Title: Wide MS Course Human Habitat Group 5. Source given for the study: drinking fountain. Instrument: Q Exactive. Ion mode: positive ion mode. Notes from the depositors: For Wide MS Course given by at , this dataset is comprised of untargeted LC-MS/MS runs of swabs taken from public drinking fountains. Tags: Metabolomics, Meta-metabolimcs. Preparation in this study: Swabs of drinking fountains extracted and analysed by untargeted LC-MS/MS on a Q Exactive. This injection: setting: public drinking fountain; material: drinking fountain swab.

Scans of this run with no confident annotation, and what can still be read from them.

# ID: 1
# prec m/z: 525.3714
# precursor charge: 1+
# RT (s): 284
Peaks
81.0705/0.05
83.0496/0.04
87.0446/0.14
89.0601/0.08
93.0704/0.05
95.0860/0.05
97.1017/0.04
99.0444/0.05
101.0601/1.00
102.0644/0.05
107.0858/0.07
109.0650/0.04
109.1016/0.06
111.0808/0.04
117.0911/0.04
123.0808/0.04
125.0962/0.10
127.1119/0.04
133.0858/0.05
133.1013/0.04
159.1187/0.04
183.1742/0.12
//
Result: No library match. Formula candidates: C37H49O2+ (89% of fragment height). Under C37H49O2+: peaks explained: 183.1742 C12H23O+, 125.0962 C8H13O+, 117.0911 C6H13O2+, 109.1016 C8H13+, 109.0650 C7H9O+, 107.0858 C8H11+, 101.0601 C5H9O2+, 99.0444 C5H7O2+, 95.0860 C7H11+, 93.0704 C7H9+, 87.0446 C4H7O2+, 83.0496 C5H7O+, 81.0705 C6H9+.

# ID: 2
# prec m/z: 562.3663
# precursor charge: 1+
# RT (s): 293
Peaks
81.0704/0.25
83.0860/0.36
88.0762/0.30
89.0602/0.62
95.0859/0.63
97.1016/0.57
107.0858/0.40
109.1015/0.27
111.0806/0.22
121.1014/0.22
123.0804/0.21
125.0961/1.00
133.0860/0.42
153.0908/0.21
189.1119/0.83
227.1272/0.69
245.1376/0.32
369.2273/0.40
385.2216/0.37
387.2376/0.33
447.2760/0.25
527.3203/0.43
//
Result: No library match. No formula scored well. Low-mass fragments fit 125.0961 C8H13O+, 121.1014 C9H13+, 111.0806 C7H11O+, 109.1015 C8H13+, 107.0858 C8H11+, 97.1016 C7H13+, 95.0859 C7H11+, 89.0602 C4H9O2+, 88.0762 C4H10NO+, 83.0860 C6H11+, 81.0704 C6H9+.

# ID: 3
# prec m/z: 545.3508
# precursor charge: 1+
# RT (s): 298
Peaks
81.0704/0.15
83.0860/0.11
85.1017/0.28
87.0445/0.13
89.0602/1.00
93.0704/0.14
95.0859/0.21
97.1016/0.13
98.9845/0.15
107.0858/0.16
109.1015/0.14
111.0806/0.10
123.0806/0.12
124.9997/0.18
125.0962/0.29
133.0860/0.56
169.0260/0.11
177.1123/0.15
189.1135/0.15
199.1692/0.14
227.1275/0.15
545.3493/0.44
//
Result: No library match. No formula scored well. Low-mass fragments fit 125.0962 C8H13O+, 123.0806 C8H11O+, 111.0806 C7H11O+, 109.1015 C8H13+, 107.0858 C8H11+, 97.1016 C7H13+, 95.0859 C7H11+, 93.0704 C7H9+, 89.0602 C4H9O2+, 87.0445 C4H7O2+, 85.1017 C6H13+, 83.0860 C6H11+, 81.0704 C6H9+.

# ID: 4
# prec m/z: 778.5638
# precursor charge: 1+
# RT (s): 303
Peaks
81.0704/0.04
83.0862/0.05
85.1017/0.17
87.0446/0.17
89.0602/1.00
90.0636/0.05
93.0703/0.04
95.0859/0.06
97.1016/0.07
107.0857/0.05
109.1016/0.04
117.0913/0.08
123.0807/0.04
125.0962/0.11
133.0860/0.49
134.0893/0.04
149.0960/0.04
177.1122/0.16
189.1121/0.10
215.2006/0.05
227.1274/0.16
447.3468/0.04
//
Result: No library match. No formula scored well. Low-mass fragments fit 125.0962 C8H13O+, 117.0913 C6H13O2+, 107.0857 C8H11+, 97.1016 C7H13+, 95.0859 C7H11+, 89.0602 C4H9O2+, 87.0446 C4H7O2+, 85.1017 C6H13+.

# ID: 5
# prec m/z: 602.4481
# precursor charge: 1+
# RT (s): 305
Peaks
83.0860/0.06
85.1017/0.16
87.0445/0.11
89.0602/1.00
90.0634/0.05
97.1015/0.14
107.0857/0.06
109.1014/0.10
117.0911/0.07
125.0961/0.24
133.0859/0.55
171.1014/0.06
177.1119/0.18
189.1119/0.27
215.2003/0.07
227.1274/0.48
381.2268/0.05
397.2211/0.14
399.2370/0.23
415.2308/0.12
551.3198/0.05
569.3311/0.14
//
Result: Tentative composition C29H64NO11+. (p = 0.63).
Ranked candidates for C29H60O11 [M+NH4]+: CCCCCCCCCOCCOCCOCCOCCOCCOCCOCCOCCOCCOCCO (38%); none of these (62%)
Peak formulas, by exact mass: m/z 83.0860 C6H11+; m/z 85.1017 C6H13+; m/z 87.0445 C4H7O2+; m/z 89.0602 C4H9O2+; m/z 97.1015 C7H13+; m/z 107.0857 C8H11+; m/z 109.1014 C8H13+; m/z 117.0911 C6H13O2+; m/z 125.0961 C8H13O+; m/z 171.1014 C9H15O3+; m/z 177.1119 C8H17O4+; m/z 189.1119 C9H17O4+; m/z 215.2003 C13H27O2+; m/z 227.1274 C12H19O4+

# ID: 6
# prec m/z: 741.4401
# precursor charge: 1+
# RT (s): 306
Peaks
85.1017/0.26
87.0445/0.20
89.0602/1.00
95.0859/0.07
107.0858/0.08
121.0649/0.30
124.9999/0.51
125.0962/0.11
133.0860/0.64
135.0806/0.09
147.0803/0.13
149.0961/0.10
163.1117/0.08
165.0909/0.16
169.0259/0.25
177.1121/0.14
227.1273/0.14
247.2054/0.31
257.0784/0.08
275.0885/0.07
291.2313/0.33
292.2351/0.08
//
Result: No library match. No formula scored well. Low-mass fragments fit 135.0806 C9H11O+, 125.0962 C8H13O+, 121.0649 C8H9O+, 107.0858 C8H11+, 95.0859 C7H11+, 89.0602 C4H9O2+, 87.0445 C4H7O2+, 85.1017 C6H13+.

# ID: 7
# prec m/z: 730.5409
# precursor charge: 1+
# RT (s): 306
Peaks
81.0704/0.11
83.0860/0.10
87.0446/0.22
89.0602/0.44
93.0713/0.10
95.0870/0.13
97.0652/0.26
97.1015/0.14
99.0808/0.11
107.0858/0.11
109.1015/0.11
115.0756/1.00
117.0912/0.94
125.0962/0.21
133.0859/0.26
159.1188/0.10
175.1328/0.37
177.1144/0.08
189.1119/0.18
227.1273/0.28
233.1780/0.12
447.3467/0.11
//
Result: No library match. No formula scored well. Low-mass fragments fit 125.0962 C8H13O+, 117.0912 C6H13O2+, 115.0756 C6H11O2+, 109.1015 C8H13+, 107.0858 C8H11+, 99.0808 C6H11O+, 97.1015 C7H13+, 97.0652 C6H9O+, 89.0602 C4H9O2+, 87.0446 C4H7O2+, 83.0860 C6H11+, 81.0704 C6H9+.

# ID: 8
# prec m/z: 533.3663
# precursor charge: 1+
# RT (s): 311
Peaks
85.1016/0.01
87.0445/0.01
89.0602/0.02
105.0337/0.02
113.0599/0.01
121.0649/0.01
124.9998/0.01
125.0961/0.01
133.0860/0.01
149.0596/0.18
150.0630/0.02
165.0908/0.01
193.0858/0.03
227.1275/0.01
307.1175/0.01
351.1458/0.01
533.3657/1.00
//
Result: [M+Na]+ of C26H54O9; a weak lead is CCCCCCCCCCOCCOCCOCCOCCOCCOCCOCCOCCO or something close to it. Likely class: Organooxygen compounds. This ion alone may not settle the call. (p = 0.56).
Peak formulas, by exact mass: m/z 89.0602 C4H9O2+; m/z 105.0337 C7H5O+; m/z 113.0599 C6H9O2+; m/z 121.0649 C8H9O+; m/z 149.0596 C9H9O2+; m/z 193.0858 C11H13O3+; m/z 533.3657 precursor

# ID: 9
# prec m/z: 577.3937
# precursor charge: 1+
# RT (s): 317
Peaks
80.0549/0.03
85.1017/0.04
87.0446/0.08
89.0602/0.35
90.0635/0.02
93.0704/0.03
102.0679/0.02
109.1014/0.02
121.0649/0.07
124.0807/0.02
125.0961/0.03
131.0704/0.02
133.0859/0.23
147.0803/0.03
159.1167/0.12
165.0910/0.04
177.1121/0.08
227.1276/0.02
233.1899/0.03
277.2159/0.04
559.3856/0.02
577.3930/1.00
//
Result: Ion C28H58NaO10+, likely [M+Na]+ of C28H58O10; structure open. This ion alone may not settle the call. (p = 0.75).
Peak formulas, by exact mass: m/z 85.1017 C6H13+; m/z 87.0446 C4H7O2+; m/z 89.0602 C4H9O2+; m/z 93.0704 C7H9+; m/z 109.1014 C8H13+; m/z 121.0649 C8H9O+; m/z 125.0961 C8H13O+; m/z 131.0704 C6H11O3+; m/z 147.0803 C10H11O+; m/z 159.1167 C12H15+; m/z 165.0910 C10H13O2+; m/z 177.1121 C8H17O4+; m/z 227.1276 C12H19O4+; m/z 233.1899 C16H25O+; m/z 277.2159 C18H29O2+; m/z 577.3930 precursor

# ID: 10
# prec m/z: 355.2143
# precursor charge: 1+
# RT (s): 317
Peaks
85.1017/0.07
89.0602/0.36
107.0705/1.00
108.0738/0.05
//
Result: [M+H]+ of C16H34O6S; probably 2-(2-dodecoxyethoxy)ethyl hydrogen sulfate, CCCCCCCCCCCCOCCOCCOS(=O)(=O)O or a near isomer. Likely class: Organic sulfuric acids and derivatives. (p = 0.74).
Ranked candidates for C16H34O6S [M+H]+: 2-(2-dodecoxyethoxy)ethyl hydrogen sulfate, CCCCCCCCCCCCOCCOCCOS(=O)(=O)O (74%); none of these (26%)
Peak formulas, by exact mass: m/z 85.1017 C6H13+; m/z 89.0602 C4H9O2+; m/z 107.0705 C4H11O3+

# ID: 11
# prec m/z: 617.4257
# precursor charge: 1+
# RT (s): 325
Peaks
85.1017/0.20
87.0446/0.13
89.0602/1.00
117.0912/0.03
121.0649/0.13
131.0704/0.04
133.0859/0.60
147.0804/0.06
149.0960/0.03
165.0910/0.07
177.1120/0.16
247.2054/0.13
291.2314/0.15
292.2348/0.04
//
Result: [M+H]+ of C33H60O10, probably Nonoxynol-9, CCCCCCCCCc1ccc(OCCOCCOCCOCCOCCOCCOCCOCCOCCO)cc1. (p = 0.73).
Ranked candidates for C33H60O10 [M+H]+: Nonoxynol-9, CCCCCCCCCc1ccc(OCCOCCOCCOCCOCCOCCOCCOCCOCCO)cc1 (73%); CCC(C)CC(C)(CC)c1ccc(OCCOCCOCCOCCOCCOCCOCCOCCOCCO)cc1 (4%); none of these (23%)
Peak formulas, by exact mass: m/z 85.1017 C6H13+; m/z 87.0446 C4H7O2+; m/z 89.0602 C4H9O2+; m/z 121.0649 C8H9O+; m/z 131.0704 C6H11O3+; m/z 147.0804 C10H11O+; m/z 165.0910 C10H13O2+; m/z 177.1120 C8H17O4+; m/z 247.2054 C17H27O+; m/z 291.2314 C19H31O2+

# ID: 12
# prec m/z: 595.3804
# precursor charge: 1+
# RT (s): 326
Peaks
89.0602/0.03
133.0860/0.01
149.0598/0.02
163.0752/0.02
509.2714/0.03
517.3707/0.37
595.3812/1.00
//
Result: The ion is C31H56NaO9+. This ion alone may not settle the call.

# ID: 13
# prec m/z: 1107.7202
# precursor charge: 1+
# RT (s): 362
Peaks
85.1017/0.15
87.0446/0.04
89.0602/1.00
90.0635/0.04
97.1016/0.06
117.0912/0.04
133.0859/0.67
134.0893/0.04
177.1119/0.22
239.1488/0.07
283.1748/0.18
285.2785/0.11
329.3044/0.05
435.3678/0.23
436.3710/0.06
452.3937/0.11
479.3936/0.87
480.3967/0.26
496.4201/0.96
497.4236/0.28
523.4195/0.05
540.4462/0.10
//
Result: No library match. No formula scored well. Low-mass fragments fit 97.1016 C7H13+, 89.0602 C4H9O2+, 85.1017 C6H13+.

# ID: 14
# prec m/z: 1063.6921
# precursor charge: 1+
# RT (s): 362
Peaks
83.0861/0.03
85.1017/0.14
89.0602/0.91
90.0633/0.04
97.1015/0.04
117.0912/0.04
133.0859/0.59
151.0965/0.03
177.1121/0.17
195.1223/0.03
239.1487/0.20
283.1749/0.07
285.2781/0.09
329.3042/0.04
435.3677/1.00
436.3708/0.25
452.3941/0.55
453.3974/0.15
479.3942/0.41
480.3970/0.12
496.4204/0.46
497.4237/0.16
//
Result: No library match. No formula scored well. Low-mass fragments fit 89.0602 C4H9O2+, 85.1017 C6H13+.

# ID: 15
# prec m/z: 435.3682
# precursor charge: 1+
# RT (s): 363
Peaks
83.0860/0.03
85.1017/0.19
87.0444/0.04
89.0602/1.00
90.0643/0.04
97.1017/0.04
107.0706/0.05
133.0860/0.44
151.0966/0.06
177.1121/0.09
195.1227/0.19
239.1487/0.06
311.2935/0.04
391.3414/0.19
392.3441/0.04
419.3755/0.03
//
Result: [M+H]+ of C24H50O6; a weak lead is CCCCCCCCCCCCCCOCCOCCOCCOCCOCCO or something close to it. Likely class: Organooxygen compounds. (p = 0.56).
Ranked candidates for C24H50O6 [M+H]+: CCCCCCCCCCCCCCOCCOCCOCCOCCOCCO (56%); none of these (44%)
Peak formulas, by exact mass: m/z 85.1017 C6H13+; m/z 97.1017 C7H13+; m/z 107.0706 C4H11O3+; m/z 151.0966 C6H15O4+; m/z 195.1227 C8H19O5+; m/z 239.1487 C10H23O6+; m/z 391.3414 C22H47O5+ loss of C2H4O
